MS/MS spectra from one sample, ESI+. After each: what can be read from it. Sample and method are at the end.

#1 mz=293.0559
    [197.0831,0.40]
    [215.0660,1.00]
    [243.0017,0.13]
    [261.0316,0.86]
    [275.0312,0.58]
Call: Ion formula probably C7H19O8P2+. Another ion of the same compound would help confirm this. Much of the strong signal is not assigned to this ion. tR 147 s.

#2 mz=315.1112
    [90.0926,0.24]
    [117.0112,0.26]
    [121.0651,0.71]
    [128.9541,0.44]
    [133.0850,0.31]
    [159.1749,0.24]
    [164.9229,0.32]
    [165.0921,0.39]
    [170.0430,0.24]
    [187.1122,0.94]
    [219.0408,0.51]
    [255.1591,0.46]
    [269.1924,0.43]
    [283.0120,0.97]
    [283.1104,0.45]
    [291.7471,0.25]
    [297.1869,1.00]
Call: Fragments with one fitting formula: 159.1749 C10H23O+, 121.0651 C8H9O+. tR 179 s.

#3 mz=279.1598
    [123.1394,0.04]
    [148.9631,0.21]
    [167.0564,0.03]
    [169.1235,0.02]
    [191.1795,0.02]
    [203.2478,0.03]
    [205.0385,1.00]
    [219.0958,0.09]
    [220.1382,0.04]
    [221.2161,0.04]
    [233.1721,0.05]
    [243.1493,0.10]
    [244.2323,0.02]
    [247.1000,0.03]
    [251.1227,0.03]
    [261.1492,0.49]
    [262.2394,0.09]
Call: Ion formula probably C16H23O4+. Much of the strong signal is not assigned to this ion. tR 188 s.

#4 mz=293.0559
    [97.0050,0.94] (CH6O3P+ (loss of C6H13O5P))
    [101.0598,0.20] (C5H9O2+ (loss of C2H10O6P2))
    [117.0104,0.11]
    [119.0705,0.32] (C5H11O3+ (loss of C2H8O5P2))
    [137.0813,0.05] (C5H13O4+ (loss of C2H6O4P2))
    [147.0210,0.09] (C5H8O3P+ (loss of C2H11O5P))
    [149.0366,0.23] (C5H10O3P+ (loss of C2H9O5P))
    [165.0317,0.10] (C5H10O4P+ (loss of C2H9O4P))
    [167.0472,0.24] (C5H12O4P+ (loss of C2H7O4P))
    [183.0417,0.04] (C5H12O5P+ (loss of C2H7O3P))
    [197.0580,1.00] (C6H14O5P+ (loss of CH5O3P))
    [213.0101,0.03]
    [215.0687,0.88]
    [229.0027,0.05] (C5H11O6P2+ (loss of C2H8O2))
    [243.0190,0.27] (C6H13O6P2+ (loss of CH6O2))
Call: Ion formula probably C7H19O8P2+. Another ion of the same compound would help confirm this. Confidence 0.72. tR 147 s.

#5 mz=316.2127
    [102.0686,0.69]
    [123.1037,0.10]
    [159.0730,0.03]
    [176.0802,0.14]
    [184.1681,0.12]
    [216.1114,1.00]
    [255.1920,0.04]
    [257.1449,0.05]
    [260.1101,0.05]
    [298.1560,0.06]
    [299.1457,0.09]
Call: The ion is C16H30NO5+. This scan alone may not settle the call. tR 178 s.

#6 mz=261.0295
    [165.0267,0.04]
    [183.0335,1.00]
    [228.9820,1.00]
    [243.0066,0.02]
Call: Reads as metal adduct ion. This scan alone may not settle the call. Confidence 0.71. tR 148 s.

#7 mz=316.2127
    [102.0915,0.21] (C5H12NO+)
    [115.0392,0.01] (C5H7O3+)
    [123.1172,0.06] (C9H15+ (loss of C7H15NO5))
    [128.1074,0.01]
    [159.0658,0.02] (C7H11O4+ (loss of C9H19NO))
    [176.0924,0.08] (C7H14NO4+ (loss of C9H16O))
    [184.1703,0.02] (C11H22NO+ (loss of C5H8O4))
    [216.1239,0.27] (C10H18NO4+ (loss of C6H12O))
    [260.1504,0.01]
    [316.2128,1.00] (C16H30NO5+ precursor)
Call: [M+H]+ of C16H29NO5; best candidate, uncertain: COC(=O)CCC(=O)OCCN1C(C)(C)CC(O)CC1(C)C. Class: Fatty Acyls. Confidence 0.62. tR 178 s.
Ranked candidates for C16H29NO5 [M+H]+: COC(=O)CCC(=O)OCCN1C(C)(C)CC(O)CC1(C)C 62%; C=C(CC(=O)OC)OOCCN1C(C)(C)CC(O)CC1(C)C 7%; COC(=O)CCC(=O)OCCN1C(C)(C)CCC(O)C1(C)C 5%; other 26%

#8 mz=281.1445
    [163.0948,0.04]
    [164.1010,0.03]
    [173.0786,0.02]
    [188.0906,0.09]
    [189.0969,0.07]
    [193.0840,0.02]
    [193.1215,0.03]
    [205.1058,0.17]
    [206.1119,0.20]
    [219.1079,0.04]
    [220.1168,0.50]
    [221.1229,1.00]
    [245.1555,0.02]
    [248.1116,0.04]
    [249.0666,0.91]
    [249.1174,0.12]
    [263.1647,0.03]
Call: Precursor loses CH4O to 249.1174, C2H4O2 to 221.1229, C2H5NO2 to 206.1119. tR 184 s.

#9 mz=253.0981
    [208.0044,0.03]
    [210.0810,0.13]
    [236.0718,1.00] (C15H10NO2+ (loss of NH3))
Call: Ion C15H13N2O2+, likely [M+H]+ of C15H12N2O2; structure open. Class: Benzazepines. This scan alone may not settle the call. Confidence 0.91. tR 172 s.

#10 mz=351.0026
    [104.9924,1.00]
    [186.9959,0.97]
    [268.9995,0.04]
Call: Reads as salt cluster ion (C8H12O8Na5+). Confidence 0.97. tR 166 s.

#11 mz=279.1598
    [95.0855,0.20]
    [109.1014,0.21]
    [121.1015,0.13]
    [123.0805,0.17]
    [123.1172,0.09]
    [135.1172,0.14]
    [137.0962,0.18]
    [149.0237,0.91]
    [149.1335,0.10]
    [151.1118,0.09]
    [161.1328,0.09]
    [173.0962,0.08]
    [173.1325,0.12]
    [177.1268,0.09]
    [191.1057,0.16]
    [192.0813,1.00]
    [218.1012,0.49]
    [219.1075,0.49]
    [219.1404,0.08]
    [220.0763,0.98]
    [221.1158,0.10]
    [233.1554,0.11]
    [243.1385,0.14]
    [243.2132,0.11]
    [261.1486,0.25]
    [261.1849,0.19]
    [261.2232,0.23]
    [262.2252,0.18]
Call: The ion is C16H23O4+. tR 187 s.

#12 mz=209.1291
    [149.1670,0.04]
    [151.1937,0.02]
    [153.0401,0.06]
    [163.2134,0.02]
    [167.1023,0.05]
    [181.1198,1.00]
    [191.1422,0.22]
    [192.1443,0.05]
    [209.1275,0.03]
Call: The ion is C11H17N2O2+. This scan alone may not settle the call. Much of the strong signal is not assigned to this ion. tR 181 s.

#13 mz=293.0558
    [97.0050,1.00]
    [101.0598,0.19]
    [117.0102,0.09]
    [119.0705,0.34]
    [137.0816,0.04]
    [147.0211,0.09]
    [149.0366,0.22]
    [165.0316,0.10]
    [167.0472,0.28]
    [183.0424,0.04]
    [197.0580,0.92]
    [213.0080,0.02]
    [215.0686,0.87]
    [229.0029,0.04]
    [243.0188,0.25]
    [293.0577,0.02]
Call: Fragments with one fitting formula: 119.0705 C5H11O3+, 101.0598 C5H9O2+. Candidate ion formulas, none certain: C7H19O8P2+ (score 0.15, explains 97%). tR 138 s.

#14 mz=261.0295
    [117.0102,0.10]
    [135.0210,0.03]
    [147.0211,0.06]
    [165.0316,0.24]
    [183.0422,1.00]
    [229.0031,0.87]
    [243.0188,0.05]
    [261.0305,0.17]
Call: Reads as metal adduct ion. Confidence 0.72. tR 148 s.

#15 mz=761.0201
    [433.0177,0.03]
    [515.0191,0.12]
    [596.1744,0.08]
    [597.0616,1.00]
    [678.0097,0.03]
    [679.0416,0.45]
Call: Reads as salt cluster ion (C18H27O18Na10+). This scan alone may not settle the call. Confidence 0.84. tR 162 s.

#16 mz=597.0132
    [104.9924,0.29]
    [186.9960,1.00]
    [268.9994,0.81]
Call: Reads as salt cluster ion (C14H21O14Na8+). Confidence 0.94. tR 166 s.

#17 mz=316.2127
    [102.0915,0.06] (C5H12NO+)
    [123.1171,0.02] (C9H15+ (loss of C7H15NO5))
    [159.0655,0.02] (C7H11O4+ (loss of C9H19NO))
    [176.0923,0.11] (C7H14NO4+ (loss of C9H16O))
    [184.1703,0.01]
    [216.1237,0.38] (C10H18NO4+ (loss of C6H12O))
    [260.1500,0.02] (C12H22NO5+ (loss of C4H8))
    [316.2126,1.00] (C16H30NO5+ precursor)
Call: [M+H]+ of C16H29NO5; best candidate, uncertain: COC(=O)CCC(=O)OCCN1C(C)(C)CC(O)CC1(C)C. Confidence 0.64. tR 190 s.
Ranked candidates for C16H29NO5 [M+H]+: COC(=O)CCC(=O)OCCN1C(C)(C)CC(O)CC1(C)C 64%; C=C(CC(=O)OC)OOCCN1C(C)(C)CC(O)CC1(C)C 6%; COC(=O)CCC(=O)OCCN1C(C)(C)CCC(O)C1(C)C 3%; other 27%

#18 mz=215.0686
    [97.0050,1.00] (CH6O3P+ (loss of C5H10O3))
    [101.0598,0.23] (C5H9O2+ (loss of CH7O4P))
    [119.0705,0.43] (C5H11O3+ (loss of CH5O3P))
    [137.0812,0.08]
    [165.0314,0.06] (C5H10O4P+ (loss of CH6O2))
    [168.0775,0.03]
    [215.0688,0.13] (C6H16O6P+ precursor)
Call: Ion formula probably C6H16O6P+. Class: Organic phosphonic acids and derivatives. Confidence 0.68. tR 140 s.

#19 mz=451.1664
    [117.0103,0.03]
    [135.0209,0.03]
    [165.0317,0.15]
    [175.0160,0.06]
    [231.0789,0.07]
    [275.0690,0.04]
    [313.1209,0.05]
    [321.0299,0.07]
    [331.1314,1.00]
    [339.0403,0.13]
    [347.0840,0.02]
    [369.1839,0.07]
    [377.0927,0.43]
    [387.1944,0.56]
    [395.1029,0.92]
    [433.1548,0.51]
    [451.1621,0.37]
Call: Precursor loses H2O to 433.1548, C4H8 to 395.1029. tR 191 s.

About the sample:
Mass spectrometer: LTQ Velos ETD
Preparation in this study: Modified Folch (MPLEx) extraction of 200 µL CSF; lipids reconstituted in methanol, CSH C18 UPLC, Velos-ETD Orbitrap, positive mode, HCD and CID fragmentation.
Run type: pooled QC
Method: lipidomics LC-MS/MS positive mode
Study: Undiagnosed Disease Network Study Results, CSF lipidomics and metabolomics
Keywords: metabolomics, lipidomics, rare disease, undiagnosed diseases, cerebrospinal fluid
